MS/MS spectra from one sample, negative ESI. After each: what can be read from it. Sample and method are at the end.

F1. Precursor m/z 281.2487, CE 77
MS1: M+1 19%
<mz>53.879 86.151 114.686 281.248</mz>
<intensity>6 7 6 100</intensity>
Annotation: Ion formula C18H33O2-; adduct and structure open. This scan alone may not settle the call. tR 7.2 min.

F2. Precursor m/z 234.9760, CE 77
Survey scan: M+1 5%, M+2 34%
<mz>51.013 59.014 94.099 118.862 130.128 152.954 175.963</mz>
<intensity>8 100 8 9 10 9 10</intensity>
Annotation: Likely inorganic or metal-containing ion. This scan alone may not settle the call. tR 7.2 min.

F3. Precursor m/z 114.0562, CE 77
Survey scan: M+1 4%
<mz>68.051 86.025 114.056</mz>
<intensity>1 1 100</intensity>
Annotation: Ion formula C5H8NO2-; adduct and structure open. tR 7.2 min.
Fragment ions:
- m/z 114.056 C5H8NO2- (precursor)
- m/z 86.025 C3H4NO2- (C2H4 lost)
- m/z 68.051 C4H6N- (CH2O2 lost)

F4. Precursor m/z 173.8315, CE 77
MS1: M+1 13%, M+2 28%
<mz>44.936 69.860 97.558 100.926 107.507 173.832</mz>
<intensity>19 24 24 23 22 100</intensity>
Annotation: Likely inorganic or metal-containing ion. This scan alone may not settle the call. tR 7.1 min.

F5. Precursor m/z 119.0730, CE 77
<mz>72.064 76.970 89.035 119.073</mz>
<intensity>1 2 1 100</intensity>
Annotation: Likely inorganic or metal-containing ion. This scan alone may not settle the call. tR 7.2 min.

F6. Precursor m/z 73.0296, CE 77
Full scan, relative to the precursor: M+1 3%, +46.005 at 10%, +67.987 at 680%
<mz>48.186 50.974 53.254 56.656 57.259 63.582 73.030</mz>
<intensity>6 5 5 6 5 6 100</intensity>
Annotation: Ion formula C3H5O2-; adduct and structure open. This scan alone may not settle the call. tR 7.2 min.

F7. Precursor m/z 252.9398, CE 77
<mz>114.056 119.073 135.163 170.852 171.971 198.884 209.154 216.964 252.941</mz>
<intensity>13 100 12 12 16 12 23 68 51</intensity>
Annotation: Mass differences fit HCl to 216.964. tR 7.2 min.

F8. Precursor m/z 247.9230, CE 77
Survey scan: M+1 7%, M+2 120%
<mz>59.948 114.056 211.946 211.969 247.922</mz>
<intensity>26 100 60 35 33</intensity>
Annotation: Likely inorganic or metal-containing ion. This scan alone may not settle the call. tR 7.2 min.

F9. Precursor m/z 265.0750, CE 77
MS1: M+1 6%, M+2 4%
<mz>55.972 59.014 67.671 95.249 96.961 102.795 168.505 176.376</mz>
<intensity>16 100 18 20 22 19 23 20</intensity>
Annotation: C10H17O6S-; most likely C10H18O6S as [M-H]-. No structure assigned. tR 7.2 min.
Fragment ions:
- m/z 96.961 HO4S- (C10H16O2 lost)
- m/z 59.014 C2H3O2-

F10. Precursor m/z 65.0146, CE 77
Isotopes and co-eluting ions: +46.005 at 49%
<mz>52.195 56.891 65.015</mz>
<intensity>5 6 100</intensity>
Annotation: Best ion formula, uncertain: C3HN2-. This scan alone may not settle the call. tR 7.1 min.

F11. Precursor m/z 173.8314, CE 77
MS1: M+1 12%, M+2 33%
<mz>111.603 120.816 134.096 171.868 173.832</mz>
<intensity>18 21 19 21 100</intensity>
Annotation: Likely inorganic or metal-containing ion. This scan alone may not settle the call. tR 7.2 min.

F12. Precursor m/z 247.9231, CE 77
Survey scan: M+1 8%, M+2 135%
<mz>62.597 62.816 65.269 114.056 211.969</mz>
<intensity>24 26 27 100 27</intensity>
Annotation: Likely inorganic or metal-containing ion. This scan alone may not settle the call. tR 7.1 min.

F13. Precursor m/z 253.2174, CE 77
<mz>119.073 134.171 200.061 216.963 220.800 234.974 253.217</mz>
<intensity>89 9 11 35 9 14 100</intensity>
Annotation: Best ion formula, uncertain: C16H29O2-. Some main peaks are unassigned, so the spectrum may be mixed. The spectrum may be mixed. tR 7.1 min.

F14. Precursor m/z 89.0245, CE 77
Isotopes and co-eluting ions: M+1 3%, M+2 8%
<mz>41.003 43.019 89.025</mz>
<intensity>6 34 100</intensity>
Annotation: Ion formula C3H5O3-; adduct and structure open. tR 7.2 min.
Fragment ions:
- m/z 89.025 C3H5O3- (precursor)
- m/z 43.019 C2H3O- (CH2O2 lost)
- m/z 41.003 C2HO- (CH4O2 lost)

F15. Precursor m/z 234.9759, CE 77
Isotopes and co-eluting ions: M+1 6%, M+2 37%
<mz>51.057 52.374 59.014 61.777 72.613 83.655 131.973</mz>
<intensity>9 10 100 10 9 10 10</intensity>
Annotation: Likely inorganic or metal-containing ion. This scan alone may not settle the call. tR 7.1 min.

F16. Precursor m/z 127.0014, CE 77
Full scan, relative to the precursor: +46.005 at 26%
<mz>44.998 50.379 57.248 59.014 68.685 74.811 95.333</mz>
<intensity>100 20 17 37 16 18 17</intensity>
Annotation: Likely salt cluster ion: C3H4O4Na-. tR 7.1 min.

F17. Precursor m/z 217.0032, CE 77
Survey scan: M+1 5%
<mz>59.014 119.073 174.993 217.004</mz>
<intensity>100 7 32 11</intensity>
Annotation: Ranked ion formulas (unconfirmed): C4H11O6P2- (77% of fragment height). Mass differences fit C2H2O to 174.993. tR 7.2 min.

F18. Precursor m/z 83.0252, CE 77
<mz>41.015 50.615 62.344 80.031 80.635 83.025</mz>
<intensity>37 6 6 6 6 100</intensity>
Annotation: C3H3N2O-; most likely C3H4N2O as [M-H]-. No structure assigned. This scan alone may not settle the call. tR 7.2 min.
Candidates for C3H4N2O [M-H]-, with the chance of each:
- 19% N-cyanoacetamide, CC(=O)NC#N
- 81% something else

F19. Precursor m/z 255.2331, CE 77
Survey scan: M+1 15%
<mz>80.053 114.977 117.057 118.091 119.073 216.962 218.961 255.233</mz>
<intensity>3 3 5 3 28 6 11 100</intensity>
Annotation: Best ion formula, uncertain: C16H31O2-. tR 7.2 min.

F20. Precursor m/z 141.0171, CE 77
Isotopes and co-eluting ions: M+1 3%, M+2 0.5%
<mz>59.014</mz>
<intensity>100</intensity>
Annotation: Best ion formula, uncertain: C4H6NaO4-. This ion alone may not settle the call. tR 7.2 min.
Fragment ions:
- m/z 59.014 C2H3O2- (C2H3NaO2 lost)

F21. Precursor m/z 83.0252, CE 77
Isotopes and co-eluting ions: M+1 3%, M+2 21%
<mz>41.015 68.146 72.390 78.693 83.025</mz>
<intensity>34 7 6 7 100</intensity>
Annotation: C3H3N2O-; most likely C3H4N2O as [M-H]-. No structure assigned. This scan alone may not settle the call. tR 7.2 min.
Candidates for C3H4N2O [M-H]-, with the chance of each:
- 19% N-cyanoacetamide, CC(=O)NC#N
- 81% something else

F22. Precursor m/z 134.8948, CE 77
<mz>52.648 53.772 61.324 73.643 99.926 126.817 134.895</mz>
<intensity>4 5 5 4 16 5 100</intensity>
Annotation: Likely inorganic or metal-containing ion. This scan alone may not settle the call. The spectrum may be mixed. tR 7.1 min.

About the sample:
Instrument: Thermo Orbitrap Exploris 240
Run type: pooled QC
Sample: material: Bacterial cells
Data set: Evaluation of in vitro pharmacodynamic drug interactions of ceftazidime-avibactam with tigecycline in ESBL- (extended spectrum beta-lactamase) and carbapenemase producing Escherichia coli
